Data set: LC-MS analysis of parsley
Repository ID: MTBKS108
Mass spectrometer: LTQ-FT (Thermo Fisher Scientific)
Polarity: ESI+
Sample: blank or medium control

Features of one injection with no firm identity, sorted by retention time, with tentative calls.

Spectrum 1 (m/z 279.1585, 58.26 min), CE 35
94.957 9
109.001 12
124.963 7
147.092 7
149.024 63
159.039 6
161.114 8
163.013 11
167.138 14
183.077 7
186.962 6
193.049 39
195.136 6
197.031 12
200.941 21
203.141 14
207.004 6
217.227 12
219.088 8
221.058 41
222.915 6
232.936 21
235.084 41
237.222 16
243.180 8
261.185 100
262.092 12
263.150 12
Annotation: Tentative composition C16H23O4+. Some main peaks are unassigned, so the spectrum may be mixed.

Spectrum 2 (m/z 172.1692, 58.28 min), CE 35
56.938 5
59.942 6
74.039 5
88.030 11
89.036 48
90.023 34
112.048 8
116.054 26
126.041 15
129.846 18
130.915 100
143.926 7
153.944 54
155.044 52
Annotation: Tentative composition C10H22NO+. Some main peaks are unassigned, so the spectrum may be mixed.

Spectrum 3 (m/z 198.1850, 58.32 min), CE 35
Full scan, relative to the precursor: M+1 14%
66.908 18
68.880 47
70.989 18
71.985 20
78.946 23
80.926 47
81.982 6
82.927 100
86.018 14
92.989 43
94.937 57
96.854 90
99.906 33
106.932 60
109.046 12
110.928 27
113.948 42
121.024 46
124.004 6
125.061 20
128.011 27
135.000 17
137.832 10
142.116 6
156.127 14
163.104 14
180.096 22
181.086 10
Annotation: Tentative composition C12H24NO+. Some main peaks are unassigned, so the spectrum may be mixed.

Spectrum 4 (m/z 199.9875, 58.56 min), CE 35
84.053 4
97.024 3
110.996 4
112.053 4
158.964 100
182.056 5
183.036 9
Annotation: Reads as inorganic or metal-containing ion. A better scan would help confirm this.

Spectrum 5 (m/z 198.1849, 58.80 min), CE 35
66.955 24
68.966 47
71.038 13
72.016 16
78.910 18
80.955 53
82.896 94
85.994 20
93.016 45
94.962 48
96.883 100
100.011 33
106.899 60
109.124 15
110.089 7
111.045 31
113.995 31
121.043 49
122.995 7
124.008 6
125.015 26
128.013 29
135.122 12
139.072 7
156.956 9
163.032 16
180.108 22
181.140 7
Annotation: Tentative composition C12H24NO+. Some main peaks are unassigned, so the spectrum may be mixed.

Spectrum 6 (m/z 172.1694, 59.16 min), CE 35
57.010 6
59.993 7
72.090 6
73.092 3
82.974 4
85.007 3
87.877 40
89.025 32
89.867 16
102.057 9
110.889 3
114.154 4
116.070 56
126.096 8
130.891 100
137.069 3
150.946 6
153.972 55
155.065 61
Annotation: Tentative composition C10H22NO+. Some main peaks are unassigned, so the spectrum may be mixed.

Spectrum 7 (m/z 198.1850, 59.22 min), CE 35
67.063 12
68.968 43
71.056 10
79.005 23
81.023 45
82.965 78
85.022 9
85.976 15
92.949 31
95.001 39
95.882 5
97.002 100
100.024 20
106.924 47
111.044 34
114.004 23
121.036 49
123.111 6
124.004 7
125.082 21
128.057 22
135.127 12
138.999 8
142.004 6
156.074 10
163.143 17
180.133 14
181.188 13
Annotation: Tentative composition C12H24NO+. Some main peaks are unassigned, so the spectrum may be mixed.

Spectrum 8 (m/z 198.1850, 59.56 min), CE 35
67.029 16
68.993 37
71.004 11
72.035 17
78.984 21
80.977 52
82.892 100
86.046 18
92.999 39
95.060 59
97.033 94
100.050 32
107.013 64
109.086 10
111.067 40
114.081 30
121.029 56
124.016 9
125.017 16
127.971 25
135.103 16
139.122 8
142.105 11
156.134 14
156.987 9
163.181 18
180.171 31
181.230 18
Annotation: Tentative composition C12H24NO+. Some main peaks are unassigned, so the spectrum may be mixed.

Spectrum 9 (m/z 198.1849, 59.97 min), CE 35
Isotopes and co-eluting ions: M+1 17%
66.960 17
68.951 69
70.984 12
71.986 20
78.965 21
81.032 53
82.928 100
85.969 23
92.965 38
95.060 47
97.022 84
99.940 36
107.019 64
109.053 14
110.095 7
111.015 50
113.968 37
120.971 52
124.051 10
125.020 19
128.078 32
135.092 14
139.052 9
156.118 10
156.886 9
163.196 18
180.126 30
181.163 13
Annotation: Tentative composition C12H24NO+. Some main peaks are unassigned, so the spectrum may be mixed.

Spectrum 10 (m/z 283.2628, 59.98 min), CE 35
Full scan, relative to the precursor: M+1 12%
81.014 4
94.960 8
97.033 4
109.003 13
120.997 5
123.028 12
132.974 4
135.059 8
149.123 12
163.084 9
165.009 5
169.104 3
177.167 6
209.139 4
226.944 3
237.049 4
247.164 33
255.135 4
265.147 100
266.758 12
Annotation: Tentative composition C18H35O2+. Some main peaks are unassigned, so the spectrum may be mixed.

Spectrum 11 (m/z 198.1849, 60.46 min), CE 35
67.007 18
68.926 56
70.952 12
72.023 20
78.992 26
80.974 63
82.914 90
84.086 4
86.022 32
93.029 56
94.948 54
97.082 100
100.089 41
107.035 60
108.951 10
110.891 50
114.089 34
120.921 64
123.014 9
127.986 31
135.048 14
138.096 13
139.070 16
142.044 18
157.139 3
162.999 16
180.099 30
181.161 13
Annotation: Tentative composition C12H24NO+. Some main peaks are unassigned, so the spectrum may be mixed.

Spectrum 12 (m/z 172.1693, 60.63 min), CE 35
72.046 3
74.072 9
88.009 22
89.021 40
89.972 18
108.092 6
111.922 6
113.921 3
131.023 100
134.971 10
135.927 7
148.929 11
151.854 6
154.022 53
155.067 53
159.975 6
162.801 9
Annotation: Tentative composition C10H22NO+. A better scan would help confirm this. Some main peaks are unassigned, so the spectrum may be mixed. The spectrum may be mixed.

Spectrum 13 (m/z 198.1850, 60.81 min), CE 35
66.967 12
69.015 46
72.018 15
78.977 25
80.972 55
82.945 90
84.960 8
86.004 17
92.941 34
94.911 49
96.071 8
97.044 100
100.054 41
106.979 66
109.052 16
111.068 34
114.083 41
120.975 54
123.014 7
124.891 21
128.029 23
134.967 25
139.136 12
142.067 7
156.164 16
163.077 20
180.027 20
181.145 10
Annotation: Tentative composition C12H24NO+. Some main peaks are unassigned, so the spectrum may be mixed.

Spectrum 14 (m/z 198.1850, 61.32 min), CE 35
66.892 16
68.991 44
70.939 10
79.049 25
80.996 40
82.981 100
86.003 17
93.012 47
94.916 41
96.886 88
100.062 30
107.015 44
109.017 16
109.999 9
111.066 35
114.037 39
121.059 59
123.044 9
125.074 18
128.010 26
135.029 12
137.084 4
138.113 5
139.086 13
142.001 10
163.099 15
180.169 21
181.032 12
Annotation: Unknown.

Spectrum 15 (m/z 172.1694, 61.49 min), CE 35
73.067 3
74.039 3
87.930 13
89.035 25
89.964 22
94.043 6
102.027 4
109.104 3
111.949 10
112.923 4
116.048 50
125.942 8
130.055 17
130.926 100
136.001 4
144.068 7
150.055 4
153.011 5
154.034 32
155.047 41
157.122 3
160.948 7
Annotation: Tentative composition C10H22NO+. Some main peaks are unassigned, so the spectrum may be mixed.

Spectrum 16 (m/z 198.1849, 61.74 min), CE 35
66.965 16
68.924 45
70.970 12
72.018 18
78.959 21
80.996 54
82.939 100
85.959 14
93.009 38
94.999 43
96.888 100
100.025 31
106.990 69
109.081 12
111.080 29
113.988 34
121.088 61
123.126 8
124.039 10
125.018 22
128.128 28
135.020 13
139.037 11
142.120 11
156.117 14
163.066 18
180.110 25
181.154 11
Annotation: Tentative composition C12H24NO+. Some main peaks are unassigned, so the spectrum may be mixed.

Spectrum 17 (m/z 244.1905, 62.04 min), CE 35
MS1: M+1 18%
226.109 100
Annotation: Ion formula C13H26NO3+; adduct and structure open. A better scan would help confirm this. Some main peaks are unassigned, so the spectrum may be mixed.

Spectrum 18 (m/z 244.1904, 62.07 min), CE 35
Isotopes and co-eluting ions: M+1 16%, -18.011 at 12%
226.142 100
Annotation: Ion formula C13H26NO3+; adduct and structure open. A better scan would help confirm this. Some main peaks are unassigned, so the spectrum may be mixed.

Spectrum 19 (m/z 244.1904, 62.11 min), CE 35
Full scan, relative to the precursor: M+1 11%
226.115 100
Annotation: Ion formula C13H26NO3+; adduct and structure open. A better scan would help confirm this. Some main peaks are unassigned, so the spectrum may be mixed.
